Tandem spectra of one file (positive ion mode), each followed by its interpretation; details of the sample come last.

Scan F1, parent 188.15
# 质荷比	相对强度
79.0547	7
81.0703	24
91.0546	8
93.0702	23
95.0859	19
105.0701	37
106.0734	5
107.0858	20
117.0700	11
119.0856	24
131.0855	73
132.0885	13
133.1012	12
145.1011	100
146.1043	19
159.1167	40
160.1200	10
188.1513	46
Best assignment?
Formula: undetermined. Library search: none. Elutes at 322 s.

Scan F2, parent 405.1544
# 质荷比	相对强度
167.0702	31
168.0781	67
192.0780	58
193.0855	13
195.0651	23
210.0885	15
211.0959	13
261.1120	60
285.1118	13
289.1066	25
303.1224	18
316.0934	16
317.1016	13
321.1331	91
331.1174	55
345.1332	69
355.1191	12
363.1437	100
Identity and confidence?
Formula: undetermined. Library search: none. Elutes at 311 s.

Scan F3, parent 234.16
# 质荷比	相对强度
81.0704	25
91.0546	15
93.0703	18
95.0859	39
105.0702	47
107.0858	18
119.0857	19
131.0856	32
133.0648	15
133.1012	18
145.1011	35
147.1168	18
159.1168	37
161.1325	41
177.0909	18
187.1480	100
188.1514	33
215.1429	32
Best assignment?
Fragments with one fitting formula: 161.1325 C12H17+, 159.1168 C12H15+, 147.1168 C11H15+, 145.1011 C11H13+, 133.1012 C10H13+, 131.0856 C10H11+, 119.0857 C9H11+, 107.0858 C8H11+, 105.0702 C8H9+, 95.0859 C7H11+, 93.0703 C7H9+, 91.0546 C7H7+, 81.0704 C6H9+. Formula: undetermined. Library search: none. Elutes at 321 s.

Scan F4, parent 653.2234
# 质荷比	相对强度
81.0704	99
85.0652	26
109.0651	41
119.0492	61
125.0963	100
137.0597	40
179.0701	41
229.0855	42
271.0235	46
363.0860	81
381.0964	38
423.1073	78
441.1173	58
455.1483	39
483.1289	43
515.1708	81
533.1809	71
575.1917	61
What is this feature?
Fragments with one fitting formula: 125.0963 C8H13O+, 109.0651 C7H9O+, 85.0652 C5H9O+, 81.0704 C6H9+. Formula: undetermined. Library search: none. Elutes at 313 s.

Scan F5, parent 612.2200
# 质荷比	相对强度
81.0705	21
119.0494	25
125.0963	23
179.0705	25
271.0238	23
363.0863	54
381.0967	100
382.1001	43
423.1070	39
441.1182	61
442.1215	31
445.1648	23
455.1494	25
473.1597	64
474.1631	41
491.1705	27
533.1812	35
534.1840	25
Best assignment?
Fragments with one fitting formula: 125.0963 C8H13O+, 81.0705 C6H9+. Formula: undetermined. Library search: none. Elutes at 322 s.

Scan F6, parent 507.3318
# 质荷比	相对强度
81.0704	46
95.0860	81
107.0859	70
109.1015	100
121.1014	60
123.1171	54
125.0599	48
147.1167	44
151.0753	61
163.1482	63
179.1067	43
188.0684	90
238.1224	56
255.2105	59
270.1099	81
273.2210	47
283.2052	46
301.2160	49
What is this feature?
Fragments with one fitting formula: 163.1482 C12H19+, 147.1167 C11H15+, 125.0599 C7H9O2+, 123.1171 C9H15+, 109.1015 C8H13+, 107.0859 C8H11+, 95.0860 C7H11+, 81.0704 C6H9+. Formula: undetermined. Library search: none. Elutes at 319 s.

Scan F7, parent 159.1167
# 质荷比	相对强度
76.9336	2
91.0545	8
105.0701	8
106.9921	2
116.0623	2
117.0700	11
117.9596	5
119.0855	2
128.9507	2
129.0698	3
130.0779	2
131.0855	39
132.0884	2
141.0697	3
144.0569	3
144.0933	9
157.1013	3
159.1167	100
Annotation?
Fragments with one fitting formula: 157.1013 C12H13+, 131.0855 C10H11+, 129.0698 C10H9+, 119.0855 C9H11+, 117.0700 C9H9+, 105.0701 C8H9+, 91.0545 C7H7+. Formula: undetermined. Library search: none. Elutes at 322 s.

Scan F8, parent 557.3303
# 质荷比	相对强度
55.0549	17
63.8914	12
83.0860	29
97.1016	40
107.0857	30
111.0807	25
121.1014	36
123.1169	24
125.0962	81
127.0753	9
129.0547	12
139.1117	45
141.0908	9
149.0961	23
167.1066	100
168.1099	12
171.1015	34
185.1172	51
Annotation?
Fragments with one fitting formula: 149.0961 C10H13O+, 139.1117 C9H15O+, 129.0547 C6H9O3+, 127.0753 C7H11O2+, 125.0962 C8H13O+, 123.1169 C9H15+, 111.0807 C7H11O+, 107.0857 C8H11+, 97.1016 C7H13+, 83.0860 C6H11+, 55.0549 C4H7+. Formula: undetermined. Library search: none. Elutes at 314 s.

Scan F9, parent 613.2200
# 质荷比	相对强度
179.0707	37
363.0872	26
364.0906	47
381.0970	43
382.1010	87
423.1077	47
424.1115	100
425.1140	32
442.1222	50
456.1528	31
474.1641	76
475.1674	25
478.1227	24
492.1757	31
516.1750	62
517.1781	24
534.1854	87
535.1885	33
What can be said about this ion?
Ion formula probably C32H35O12+. The selected precursor is its M+2 isotope peak. Elutes at 323 s.

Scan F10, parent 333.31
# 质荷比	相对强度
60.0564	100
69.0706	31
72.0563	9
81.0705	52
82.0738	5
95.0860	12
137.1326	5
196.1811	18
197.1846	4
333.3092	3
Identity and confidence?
Ion C21H38N3+, likely [M+H]+ of C21H37N3; structure open. The selected precursor is its M+1 isotope peak. Confidence 0.84. Elutes at 324 s.

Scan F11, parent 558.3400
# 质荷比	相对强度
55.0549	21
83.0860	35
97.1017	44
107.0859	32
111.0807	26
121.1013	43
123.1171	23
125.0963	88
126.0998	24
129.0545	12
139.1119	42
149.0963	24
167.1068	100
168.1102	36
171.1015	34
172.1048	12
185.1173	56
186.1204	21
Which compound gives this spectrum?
Fragments with one fitting formula: 149.0963 C10H13O+, 139.1119 C9H15O+, 125.0963 C8H13O+, 123.1171 C9H15+, 111.0807 C7H11O+, 107.0859 C8H11+, 97.1017 C7H13+, 83.0860 C6H11+, 55.0549 C4H7+. Formula: undetermined. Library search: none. Elutes at 315 s.

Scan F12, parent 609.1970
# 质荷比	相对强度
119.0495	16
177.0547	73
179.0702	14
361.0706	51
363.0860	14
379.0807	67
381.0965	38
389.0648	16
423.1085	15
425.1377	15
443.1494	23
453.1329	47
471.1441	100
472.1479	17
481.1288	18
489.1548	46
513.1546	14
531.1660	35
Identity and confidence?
Formula: undetermined. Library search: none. Elutes at 316 s.

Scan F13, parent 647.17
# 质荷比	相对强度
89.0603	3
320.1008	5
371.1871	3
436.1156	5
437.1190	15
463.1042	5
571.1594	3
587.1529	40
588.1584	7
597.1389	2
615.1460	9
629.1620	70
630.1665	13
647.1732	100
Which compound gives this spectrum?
Formula: undetermined. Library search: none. Elutes at 320 s.

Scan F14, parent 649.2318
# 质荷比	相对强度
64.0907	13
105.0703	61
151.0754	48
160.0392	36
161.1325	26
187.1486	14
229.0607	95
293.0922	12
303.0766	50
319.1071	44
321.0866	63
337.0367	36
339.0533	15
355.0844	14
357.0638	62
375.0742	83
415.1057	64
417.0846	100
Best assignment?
Fragments with one fitting formula: 161.1325 C12H17+, 105.0703 C8H9+. Formula: undetermined. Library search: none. Elutes at 309 s.

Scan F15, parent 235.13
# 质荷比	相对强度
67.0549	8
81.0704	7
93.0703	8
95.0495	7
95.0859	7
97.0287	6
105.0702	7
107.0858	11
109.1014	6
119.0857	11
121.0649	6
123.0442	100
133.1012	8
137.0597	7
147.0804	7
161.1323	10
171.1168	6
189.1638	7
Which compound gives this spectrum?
Fragments with one fitting formula: 109.1014 C8H13+, 107.0858 C8H11+, 97.0287 C5H5O2+, 95.0859 C7H11+, 95.0495 C6H7O+, 93.0703 C7H9+, 81.0704 C6H9+, 67.0549 C5H7+. Formula: undetermined. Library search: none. Elutes at 310 s.

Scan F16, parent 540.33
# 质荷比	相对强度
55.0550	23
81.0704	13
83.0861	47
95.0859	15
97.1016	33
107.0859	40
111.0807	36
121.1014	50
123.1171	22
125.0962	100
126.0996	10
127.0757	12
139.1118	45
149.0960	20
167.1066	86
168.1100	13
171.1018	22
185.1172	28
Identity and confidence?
Fragments with one fitting formula: 171.1018 C9H15O3+, 139.1118 C9H15O+, 127.0757 C7H11O2+, 125.0962 C8H13O+, 123.1171 C9H15+, 111.0807 C7H11O+, 107.0859 C8H11+, 97.1016 C7H13+, 95.0859 C7H11+, 83.0861 C6H11+, 81.0704 C6H9+, 55.0550 C4H7+. Formula: undetermined. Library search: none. Elutes at 315 s.

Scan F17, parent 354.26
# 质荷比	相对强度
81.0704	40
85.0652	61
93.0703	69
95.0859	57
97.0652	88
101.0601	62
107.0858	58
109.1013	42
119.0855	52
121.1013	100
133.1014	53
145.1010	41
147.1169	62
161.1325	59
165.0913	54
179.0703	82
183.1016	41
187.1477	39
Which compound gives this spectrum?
Fragments with one fitting formula: 147.1169 C11H15+, 145.1010 C11H13+, 133.1014 C10H13+, 119.0855 C9H11+, 109.1013 C8H13+, 107.0858 C8H11+, 101.0601 C5H9O2+, 97.0652 C6H9O+, 95.0859 C7H11+, 93.0703 C7H9+, 85.0652 C5H9O+, 81.0704 C6H9+. Formula: undetermined. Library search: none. Elutes at 309 s.

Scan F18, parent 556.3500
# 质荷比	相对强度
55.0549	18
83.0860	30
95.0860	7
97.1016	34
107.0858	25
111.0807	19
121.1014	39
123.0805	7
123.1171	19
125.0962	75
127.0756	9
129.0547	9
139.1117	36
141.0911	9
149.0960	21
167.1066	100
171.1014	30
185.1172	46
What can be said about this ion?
Fragments with one fitting formula: 141.0911 C8H13O2+, 129.0547 C6H9O3+, 127.0756 C7H11O2+, 125.0962 C8H13O+, 123.1171 C9H15+, 123.0805 C8H11O+, 111.0807 C7H11O+, 107.0858 C8H11+, 97.1016 C7H13+, 95.0860 C7H11+, 83.0860 C6H11+, 55.0549 C4H7+. Formula: undetermined. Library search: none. Elutes at 314 s.

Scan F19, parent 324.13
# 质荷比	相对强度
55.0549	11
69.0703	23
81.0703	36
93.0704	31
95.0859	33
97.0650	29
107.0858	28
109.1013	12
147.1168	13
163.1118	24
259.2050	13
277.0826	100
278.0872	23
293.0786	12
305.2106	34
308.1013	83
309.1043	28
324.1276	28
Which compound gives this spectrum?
Fragments with one fitting formula: 147.1168 C11H15+, 109.1013 C8H13+, 107.0858 C8H11+, 97.0650 C6H9O+, 95.0859 C7H11+, 93.0704 C7H9+, 81.0703 C6H9+, 69.0703 C5H9+, 55.0549 C4H7+. Formula: undetermined. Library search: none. Elutes at 309 s.

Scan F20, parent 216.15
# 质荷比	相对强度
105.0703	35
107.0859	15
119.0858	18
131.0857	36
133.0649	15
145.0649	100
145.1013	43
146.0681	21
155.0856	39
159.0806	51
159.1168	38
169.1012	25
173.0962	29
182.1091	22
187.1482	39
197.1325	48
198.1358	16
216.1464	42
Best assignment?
Fragments with one fitting formula: 169.1012 C13H13+, 159.1168 C12H15+, 155.0856 C12H11+, 145.1013 C11H13+, 131.0857 C10H11+, 119.0858 C9H11+, 107.0859 C8H11+, 105.0703 C8H9+. Formula: undetermined. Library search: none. Elutes at 321 s.

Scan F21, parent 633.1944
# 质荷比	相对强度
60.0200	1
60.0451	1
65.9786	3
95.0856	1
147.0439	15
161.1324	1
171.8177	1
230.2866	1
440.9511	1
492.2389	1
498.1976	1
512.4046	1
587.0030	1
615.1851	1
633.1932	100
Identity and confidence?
Fragments with one fitting formula: 161.1324 C12H17+, 95.0856 C7H11+, 60.0451 C2H6NO+. Formula: undetermined. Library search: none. Elutes at 312 s.

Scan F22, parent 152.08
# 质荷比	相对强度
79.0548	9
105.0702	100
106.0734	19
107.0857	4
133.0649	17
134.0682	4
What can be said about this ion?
Formula: undetermined. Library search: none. Elutes at 323 s.

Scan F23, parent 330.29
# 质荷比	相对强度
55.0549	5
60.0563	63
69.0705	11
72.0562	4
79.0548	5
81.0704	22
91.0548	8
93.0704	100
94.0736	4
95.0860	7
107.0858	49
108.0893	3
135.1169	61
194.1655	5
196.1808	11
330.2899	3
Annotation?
Fragments with one fitting formula: 107.0858 C8H11+, 95.0860 C7H11+, 93.0704 C7H9+, 91.0548 C7H7+, 81.0704 C6H9+, 79.0548 C6H7+, 69.0705 C5H9+, 55.0549 C4H7+. Formula: undetermined. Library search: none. Elutes at 316 s.

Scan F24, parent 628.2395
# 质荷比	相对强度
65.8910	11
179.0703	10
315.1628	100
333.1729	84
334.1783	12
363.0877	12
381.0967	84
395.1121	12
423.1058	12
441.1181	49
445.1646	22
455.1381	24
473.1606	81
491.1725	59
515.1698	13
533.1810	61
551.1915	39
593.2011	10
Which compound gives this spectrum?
Formula: undetermined. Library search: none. Elutes at 319 s.

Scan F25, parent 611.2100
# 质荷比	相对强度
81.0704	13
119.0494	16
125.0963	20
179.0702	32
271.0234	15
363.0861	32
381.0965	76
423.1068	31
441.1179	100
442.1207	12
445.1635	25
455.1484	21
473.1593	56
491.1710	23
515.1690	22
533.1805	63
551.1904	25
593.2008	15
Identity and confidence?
Fragments with one fitting formula: 125.0963 C8H13O+, 81.0704 C6H9+. Formula: undetermined. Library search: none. Elutes at 317 s.

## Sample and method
Organism: Euphorbiaceae
Acquired on: Q-Exactive Plus
Preparation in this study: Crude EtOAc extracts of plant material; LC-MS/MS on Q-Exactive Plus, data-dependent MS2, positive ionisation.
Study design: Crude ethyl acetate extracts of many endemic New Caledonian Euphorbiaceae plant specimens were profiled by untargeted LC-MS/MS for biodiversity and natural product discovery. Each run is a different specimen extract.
Extract: ethyl acetate
Material: plant crude extract
Setting: New Caledonia
Method: Q-Exactive Plus, ddMS2, positive mode
Study: New Caledonian Euphorbiaceae part2
MassIVE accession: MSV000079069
